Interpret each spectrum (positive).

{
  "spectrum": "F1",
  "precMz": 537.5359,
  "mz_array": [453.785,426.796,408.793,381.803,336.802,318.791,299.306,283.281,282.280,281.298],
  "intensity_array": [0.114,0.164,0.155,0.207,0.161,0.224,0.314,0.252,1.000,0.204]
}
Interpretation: Tentatively N-[2-(hexadecanoylamino)ethyl]hexadecanamide, CCCCCCCCCCCCCCCC(=O)NCCNC(=O)CCCCCCCCCCCCCCC or a related isomer (C34H68N2O2, [M+H]+). tR 11.0 min.

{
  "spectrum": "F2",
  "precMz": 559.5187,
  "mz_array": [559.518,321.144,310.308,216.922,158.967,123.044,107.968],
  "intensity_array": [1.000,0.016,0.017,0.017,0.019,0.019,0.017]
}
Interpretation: Likely inorganic or metal-containing ion. A better scan would help confirm this. tR 11.5 min.

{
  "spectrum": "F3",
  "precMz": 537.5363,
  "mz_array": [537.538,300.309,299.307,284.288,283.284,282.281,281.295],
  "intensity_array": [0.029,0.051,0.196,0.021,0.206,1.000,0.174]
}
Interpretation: Tentatively N-[2-(hexadecanoylamino)ethyl]hexadecanamide, CCCCCCCCCCCCCCCC(=O)NCCNC(=O)CCCCCCCCCCCCCCC or a related isomer (C34H68N2O2, [M+H]+). Likely class: Fatty Acyls. tR 11.5 min.
Peak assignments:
- 537.538 = C34H69N2O2+ precursor
- 299.307 = C18H39N2O+
- 282.281 = C18H36NO+
- 281.295 = C18H37N2+
Chance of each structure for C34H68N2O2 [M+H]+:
- N-[2-(hexadecanoylamino)ethyl]hexadecanamide, CCCCCCCCCCCCCCCC(=O)NCCNC(=O)CCCCCCCCCCCCCCC 68%
- other 32%

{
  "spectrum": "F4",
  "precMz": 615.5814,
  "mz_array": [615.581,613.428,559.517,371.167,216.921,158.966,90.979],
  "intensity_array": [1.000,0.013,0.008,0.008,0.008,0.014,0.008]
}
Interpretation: Ion formula C38H76N2NaO2+; adduct and structure open. Another ion of the same compound would help confirm this. tR 12.0 min.

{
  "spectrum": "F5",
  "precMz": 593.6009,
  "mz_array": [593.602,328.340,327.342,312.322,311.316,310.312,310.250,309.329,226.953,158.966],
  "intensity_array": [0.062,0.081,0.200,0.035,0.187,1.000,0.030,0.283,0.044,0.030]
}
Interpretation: Tentative composition C38H77N2O2+. This spectrum alone may not be enough to confirm it. tR 12.0 min.
Peak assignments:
- 593.602 = C38H77N2O2+ precursor
- 310.312 = C20H40NO+
- 309.329 = C20H41N2+
Chance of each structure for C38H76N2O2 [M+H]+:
- CCCCCCCCCCCCCCCCCC(=O)NCCNC(=O)CCCCCCCCCCCCCCCCC 45%
- N-(2-aminoethyl)-N-octadecanoyloctadecanamide, CCCCCCCCCCCCCCCCCC(=O)N(CCN)C(=O)CCCCCCCCCCCCCCCCC 3%
- other 52%

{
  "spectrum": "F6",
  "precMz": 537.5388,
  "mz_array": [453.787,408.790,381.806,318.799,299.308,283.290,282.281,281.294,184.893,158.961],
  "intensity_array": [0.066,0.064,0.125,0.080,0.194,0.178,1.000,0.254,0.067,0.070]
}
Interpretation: Tentative composition C34H69N2O2+. A better scan would help confirm this. tR 12.1 min.
Peak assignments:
- 299.308 = C18H39N2O+
- 282.281 = C18H36NO+
Chance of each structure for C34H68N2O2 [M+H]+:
- N-[2-(hexadecanoylamino)ethyl]hexadecanamide, CCCCCCCCCCCCCCCC(=O)NCCNC(=O)CCCCCCCCCCCCCCC 28%
- other 72%

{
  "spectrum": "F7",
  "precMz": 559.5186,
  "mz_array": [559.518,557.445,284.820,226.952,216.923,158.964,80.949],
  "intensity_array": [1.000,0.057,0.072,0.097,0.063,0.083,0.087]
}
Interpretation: Likely inorganic or metal-containing ion. tR 12.1 min.

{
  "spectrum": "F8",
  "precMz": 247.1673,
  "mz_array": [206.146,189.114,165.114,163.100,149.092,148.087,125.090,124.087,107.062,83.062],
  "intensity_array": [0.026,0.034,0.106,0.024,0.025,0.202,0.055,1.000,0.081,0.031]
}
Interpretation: Tentative composition C12H19N6+. tR 12.1 min.
Peak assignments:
- 165.114 = C8H13N4+ (C4H6N2 lost)
- 148.087 = C8H10N3+ (C4H9N3 lost)
- 124.087 = C6H10N3+ (C6H9N3 lost)
- 107.062 = C6H7N2+ (C6H12N4 lost)

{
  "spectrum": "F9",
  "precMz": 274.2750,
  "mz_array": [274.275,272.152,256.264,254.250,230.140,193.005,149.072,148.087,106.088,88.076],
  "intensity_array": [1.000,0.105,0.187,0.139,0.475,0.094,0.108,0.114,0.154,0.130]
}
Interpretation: Ion formula C16H36NO2+; adduct and structure open. A better scan would help confirm this. tR 12.1 min.

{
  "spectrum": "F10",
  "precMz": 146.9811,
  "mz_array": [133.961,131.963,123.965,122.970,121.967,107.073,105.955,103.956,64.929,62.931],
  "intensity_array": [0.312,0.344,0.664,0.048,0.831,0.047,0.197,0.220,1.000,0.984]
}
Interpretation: Likely inorganic or metal-containing ion. tR 12.2 min.

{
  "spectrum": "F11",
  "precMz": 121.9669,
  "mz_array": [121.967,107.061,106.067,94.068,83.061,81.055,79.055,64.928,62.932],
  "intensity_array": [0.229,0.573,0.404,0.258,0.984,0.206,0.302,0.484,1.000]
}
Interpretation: Likely inorganic or metal-containing ion. A better scan would help confirm this. tR 12.2 min.

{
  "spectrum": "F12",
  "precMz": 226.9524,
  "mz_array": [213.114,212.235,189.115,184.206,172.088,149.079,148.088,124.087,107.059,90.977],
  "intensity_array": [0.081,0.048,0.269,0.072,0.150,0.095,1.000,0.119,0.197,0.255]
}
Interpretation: Likely inorganic or metal-containing ion. A better scan would help confirm this. tR 12.2 min.

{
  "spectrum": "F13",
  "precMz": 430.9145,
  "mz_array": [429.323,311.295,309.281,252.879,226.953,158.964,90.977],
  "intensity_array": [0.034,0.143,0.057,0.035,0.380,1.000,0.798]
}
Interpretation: Likely salt cluster ion: C6H6O12Na7+. tR 12.2 min.

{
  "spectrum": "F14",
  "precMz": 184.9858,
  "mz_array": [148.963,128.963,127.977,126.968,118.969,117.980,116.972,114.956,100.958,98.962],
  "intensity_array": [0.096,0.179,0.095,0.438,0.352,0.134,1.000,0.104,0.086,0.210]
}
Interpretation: Likely inorganic or metal-containing ion. tR 12.2 min.

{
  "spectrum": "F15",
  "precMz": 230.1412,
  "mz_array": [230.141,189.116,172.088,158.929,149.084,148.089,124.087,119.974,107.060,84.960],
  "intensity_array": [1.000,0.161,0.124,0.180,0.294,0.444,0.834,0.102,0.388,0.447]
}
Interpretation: Tentative composition C12H16N5+. A better scan would help confirm this. tR 12.3 min.
Peak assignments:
- 230.141 = C12H16N5+ precursor
- 172.088 = C10H10N3+ (C2H6N2 lost)
- 149.084 = C7H9N4+ (C5H7N lost)
- 124.087 = C6H10N3+ (C6H6N2 lost)
- 107.060 = C6H7N2+ (C6H9N3 lost)

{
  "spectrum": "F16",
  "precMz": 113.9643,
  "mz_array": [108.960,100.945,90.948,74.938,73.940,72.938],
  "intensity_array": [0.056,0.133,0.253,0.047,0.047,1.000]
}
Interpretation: Likely inorganic or metal-containing ion. tR 12.3 min.

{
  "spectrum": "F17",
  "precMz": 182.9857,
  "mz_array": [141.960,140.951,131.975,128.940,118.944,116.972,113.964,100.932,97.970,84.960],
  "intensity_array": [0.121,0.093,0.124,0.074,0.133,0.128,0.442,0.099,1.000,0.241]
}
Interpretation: Likely inorganic or metal-containing ion. tR 12.4 min.

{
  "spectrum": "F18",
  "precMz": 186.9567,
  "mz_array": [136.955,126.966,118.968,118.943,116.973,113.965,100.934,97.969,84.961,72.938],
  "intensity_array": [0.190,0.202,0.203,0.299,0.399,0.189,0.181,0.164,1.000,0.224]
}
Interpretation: Likely inorganic or metal-containing ion. tR 12.4 min.

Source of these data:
Sample origin: Acinonyx jubatus
Mass spectrometer: maXis
Material: feces
Health: healthy
Project: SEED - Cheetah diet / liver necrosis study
Tags: cheetah, liver, diet, food, fecal
